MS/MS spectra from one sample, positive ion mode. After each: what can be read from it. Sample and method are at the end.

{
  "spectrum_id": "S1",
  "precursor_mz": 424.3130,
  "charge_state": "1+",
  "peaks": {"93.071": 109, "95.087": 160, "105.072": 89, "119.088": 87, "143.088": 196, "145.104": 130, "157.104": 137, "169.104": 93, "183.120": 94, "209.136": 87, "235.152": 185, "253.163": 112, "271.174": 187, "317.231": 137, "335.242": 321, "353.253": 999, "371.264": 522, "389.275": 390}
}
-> Neutral losses: H2O + NH3 to 389.275. No confident formula. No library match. It comes off at 350 s.

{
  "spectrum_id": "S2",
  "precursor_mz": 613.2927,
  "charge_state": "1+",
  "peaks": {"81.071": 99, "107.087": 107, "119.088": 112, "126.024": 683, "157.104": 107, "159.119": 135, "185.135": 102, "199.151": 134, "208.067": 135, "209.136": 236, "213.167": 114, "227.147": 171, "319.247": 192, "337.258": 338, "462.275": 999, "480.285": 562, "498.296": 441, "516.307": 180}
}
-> No confident formula. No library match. It comes off at 350 s.

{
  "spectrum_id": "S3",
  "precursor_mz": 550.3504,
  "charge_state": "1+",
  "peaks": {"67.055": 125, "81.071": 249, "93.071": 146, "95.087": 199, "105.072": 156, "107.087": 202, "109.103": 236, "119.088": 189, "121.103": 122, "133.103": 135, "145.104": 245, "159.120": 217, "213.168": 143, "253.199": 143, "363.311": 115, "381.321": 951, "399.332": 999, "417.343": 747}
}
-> By mass alone: 67.055 C5H7+. No confident formula. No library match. It comes off at 352 s.

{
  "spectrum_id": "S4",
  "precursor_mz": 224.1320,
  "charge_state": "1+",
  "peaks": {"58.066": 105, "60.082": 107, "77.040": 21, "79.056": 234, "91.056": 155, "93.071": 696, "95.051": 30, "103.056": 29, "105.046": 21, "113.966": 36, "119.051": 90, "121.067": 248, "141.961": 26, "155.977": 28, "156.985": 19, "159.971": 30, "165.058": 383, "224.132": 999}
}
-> Neutral losses: C3H9N to 165.058. By mass alone: 60.082 C3H10N+, 58.066 C3H8N+. No confident formula. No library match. It comes off at 352 s.

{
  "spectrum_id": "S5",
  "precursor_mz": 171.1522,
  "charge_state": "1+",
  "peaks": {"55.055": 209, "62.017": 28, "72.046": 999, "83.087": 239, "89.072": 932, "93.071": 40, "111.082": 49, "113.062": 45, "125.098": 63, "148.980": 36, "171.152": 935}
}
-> By mass alone: 72.046 C3H6NO+, 55.055 C4H7+. No confident formula. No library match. It comes off at 352 s.

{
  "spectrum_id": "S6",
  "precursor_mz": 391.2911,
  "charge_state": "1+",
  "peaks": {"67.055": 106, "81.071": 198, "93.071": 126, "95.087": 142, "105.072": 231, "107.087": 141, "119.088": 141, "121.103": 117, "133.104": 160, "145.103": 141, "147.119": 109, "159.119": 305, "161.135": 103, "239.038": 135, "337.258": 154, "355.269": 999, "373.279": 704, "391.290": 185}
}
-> Neutral losses: H2O to 373.279, 2 H2O to 355.269, 3 H2O to 337.258. By mass alone: 67.055 C5H7+. No confident formula. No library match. It comes off at 353 s.

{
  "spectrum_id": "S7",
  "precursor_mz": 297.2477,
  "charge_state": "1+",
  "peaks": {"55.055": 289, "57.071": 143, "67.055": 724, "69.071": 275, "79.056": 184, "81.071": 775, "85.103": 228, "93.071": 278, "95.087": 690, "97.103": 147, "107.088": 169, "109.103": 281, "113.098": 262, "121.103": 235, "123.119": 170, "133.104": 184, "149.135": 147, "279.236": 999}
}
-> Neutral losses: H2O to 279.236. By mass alone: 67.055 C5H7+, 57.071 C4H9+, 55.055 C4H7+. No confident formula. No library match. It comes off at 353 s.

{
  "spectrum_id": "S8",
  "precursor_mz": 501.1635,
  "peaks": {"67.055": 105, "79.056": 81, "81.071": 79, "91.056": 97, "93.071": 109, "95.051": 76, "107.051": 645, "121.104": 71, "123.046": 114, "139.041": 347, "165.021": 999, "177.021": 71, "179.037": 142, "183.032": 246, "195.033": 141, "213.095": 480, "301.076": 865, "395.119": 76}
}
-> By mass alone: 67.055 C5H7+. No confident formula. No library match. It comes off at 353 s.

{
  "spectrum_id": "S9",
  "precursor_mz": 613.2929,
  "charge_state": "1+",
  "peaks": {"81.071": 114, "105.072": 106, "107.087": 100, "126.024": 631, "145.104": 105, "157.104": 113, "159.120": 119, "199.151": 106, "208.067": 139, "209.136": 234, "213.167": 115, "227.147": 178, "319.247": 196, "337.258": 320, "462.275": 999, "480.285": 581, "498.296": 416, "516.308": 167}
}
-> No confident formula. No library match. It comes off at 354 s.

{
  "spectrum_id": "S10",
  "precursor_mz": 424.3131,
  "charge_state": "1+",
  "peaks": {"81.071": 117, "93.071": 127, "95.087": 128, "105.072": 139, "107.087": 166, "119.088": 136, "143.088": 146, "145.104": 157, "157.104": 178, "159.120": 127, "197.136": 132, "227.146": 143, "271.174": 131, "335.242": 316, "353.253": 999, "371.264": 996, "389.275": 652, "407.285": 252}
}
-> Neutral losses: NH3 to 407.285, H2O + NH3 to 389.275. No confident formula. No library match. It comes off at 354 s.

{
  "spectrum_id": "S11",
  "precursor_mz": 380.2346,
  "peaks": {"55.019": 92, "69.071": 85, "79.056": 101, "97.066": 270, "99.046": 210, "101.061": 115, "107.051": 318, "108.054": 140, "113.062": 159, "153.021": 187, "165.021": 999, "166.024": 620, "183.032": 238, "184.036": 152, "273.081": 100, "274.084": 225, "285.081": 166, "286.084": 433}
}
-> By mass alone: 69.071 C5H9+, 55.019 C3H3O+. No confident formula. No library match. It comes off at 354 s.

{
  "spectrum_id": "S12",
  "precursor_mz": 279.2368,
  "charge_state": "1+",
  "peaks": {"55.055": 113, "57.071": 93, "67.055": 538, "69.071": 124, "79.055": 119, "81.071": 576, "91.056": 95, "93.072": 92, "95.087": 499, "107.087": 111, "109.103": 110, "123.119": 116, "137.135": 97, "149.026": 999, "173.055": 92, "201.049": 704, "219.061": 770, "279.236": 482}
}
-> By mass alone: 79.055 C6H7+, 69.071 C5H9+, 67.055 C5H7+, 57.071 C4H9+, 55.055 C4H7+. No confident formula. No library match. It comes off at 354 s.

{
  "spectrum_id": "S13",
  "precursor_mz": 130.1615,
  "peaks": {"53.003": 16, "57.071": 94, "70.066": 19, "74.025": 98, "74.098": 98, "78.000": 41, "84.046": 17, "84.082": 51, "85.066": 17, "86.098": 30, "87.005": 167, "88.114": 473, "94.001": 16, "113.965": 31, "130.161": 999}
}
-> Neutral losses: C3H6 to 88.114, C4H8 to 74.098. By mass alone: 86.098 C5H12N+, 74.098 C4H12N+, 57.071 C4H9+. No confident formula. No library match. It comes off at 355 s.

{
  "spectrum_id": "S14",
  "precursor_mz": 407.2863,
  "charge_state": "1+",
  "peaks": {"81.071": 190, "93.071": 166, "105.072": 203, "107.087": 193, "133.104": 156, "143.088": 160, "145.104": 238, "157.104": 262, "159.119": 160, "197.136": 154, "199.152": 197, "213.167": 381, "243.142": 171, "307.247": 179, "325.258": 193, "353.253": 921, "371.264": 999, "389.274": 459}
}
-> Neutral losses: H2O to 389.274, 2 H2O to 371.264, 3 H2O to 353.253. No confident formula. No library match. It comes off at 355 s.

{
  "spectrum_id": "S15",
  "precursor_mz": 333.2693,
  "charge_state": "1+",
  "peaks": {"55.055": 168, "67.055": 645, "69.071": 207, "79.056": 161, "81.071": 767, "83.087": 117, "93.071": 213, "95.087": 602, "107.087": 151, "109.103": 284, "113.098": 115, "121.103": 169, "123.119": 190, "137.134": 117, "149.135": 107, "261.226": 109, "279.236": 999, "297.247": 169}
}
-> Neutral losses: 2 H2O to 297.247, 3 H2O to 279.236. By mass alone: 69.071 C5H9+, 67.055 C5H7+, 55.055 C4H7+. No confident formula. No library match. It comes off at 355 s.

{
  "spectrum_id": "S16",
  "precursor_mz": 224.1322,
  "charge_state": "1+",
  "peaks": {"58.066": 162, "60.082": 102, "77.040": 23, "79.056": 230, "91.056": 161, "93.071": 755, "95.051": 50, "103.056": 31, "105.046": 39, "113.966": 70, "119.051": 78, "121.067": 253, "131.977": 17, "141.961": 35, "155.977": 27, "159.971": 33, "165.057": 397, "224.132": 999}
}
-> Neutral losses: C3H9N to 165.057. By mass alone: 60.082 C3H10N+, 58.066 C3H8N+. No confident formula. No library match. It comes off at 356 s.

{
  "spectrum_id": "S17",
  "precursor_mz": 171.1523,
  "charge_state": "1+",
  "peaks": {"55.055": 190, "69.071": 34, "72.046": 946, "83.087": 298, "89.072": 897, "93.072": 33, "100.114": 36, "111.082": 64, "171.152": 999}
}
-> By mass alone: 72.046 C3H6NO+, 55.055 C4H7+. No confident formula. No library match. It comes off at 356 s.

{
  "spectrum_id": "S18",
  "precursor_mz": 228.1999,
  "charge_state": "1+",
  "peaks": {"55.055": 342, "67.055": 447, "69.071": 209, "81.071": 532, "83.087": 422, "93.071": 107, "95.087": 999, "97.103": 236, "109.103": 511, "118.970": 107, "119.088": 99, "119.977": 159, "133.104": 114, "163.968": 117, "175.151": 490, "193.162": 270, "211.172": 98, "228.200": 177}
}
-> Neutral losses: H2O + NH3 to 193.162. No confident formula. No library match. It comes off at 356 s.

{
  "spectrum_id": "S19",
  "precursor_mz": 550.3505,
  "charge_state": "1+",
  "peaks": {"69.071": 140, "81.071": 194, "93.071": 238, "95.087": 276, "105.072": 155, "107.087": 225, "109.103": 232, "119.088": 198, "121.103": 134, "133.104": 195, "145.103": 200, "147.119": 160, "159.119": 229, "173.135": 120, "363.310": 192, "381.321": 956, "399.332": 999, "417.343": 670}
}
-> By mass alone: 69.071 C5H9+. No confident formula. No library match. It comes off at 357 s.

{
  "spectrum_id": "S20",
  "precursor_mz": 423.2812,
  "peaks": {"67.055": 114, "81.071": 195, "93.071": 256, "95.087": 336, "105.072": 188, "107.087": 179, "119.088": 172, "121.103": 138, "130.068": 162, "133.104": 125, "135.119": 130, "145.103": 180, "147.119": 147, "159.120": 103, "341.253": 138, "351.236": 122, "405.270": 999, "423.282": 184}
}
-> Neutral losses: H2O to 405.270. By mass alone: 67.055 C5H7+. No confident formula. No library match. It comes off at 357 s.

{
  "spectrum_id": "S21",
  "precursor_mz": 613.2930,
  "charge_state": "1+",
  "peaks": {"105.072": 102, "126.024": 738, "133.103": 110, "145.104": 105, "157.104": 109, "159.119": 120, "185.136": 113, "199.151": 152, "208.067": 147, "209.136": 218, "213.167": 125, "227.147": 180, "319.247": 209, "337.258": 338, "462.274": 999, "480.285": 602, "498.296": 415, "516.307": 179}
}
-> No confident formula. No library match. It comes off at 357 s.

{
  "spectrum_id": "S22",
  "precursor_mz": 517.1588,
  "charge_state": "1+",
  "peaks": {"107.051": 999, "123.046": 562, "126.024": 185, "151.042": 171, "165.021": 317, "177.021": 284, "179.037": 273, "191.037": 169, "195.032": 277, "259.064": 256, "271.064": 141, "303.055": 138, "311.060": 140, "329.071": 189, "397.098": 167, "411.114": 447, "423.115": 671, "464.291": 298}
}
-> Reads as metal adduct ion. It comes off at 358 s.

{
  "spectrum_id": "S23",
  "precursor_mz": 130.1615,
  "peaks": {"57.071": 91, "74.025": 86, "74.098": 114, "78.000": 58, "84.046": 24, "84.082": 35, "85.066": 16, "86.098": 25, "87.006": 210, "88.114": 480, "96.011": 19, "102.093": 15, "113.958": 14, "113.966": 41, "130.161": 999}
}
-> Neutral losses: C3H6 to 88.114, C4H8 to 74.098. By mass alone: 74.098 C4H12N+, 57.071 C4H9+. No confident formula. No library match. It comes off at 358 s.

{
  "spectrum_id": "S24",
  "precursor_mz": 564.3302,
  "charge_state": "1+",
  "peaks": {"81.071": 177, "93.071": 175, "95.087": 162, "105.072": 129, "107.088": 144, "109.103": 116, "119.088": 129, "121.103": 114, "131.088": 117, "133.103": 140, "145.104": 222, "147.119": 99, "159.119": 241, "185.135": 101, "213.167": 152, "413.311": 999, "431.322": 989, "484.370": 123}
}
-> Neutral losses: SO3 to 484.370. By mass alone: 81.071 C6H9+. No confident formula. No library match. It comes off at 359 s.

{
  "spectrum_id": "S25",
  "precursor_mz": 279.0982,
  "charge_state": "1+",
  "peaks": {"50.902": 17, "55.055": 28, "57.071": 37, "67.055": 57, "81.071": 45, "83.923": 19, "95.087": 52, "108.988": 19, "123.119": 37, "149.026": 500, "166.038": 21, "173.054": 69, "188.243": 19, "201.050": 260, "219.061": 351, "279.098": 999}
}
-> Neutral losses: C6H6 to 201.050. By mass alone: 81.071 C6H9+, 57.071 C4H9+, 55.055 C4H7+. No confident formula. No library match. It comes off at 359 s.

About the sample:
Organism or sample type: Mus musculus
Mass spectrometer: Q Exactive
Data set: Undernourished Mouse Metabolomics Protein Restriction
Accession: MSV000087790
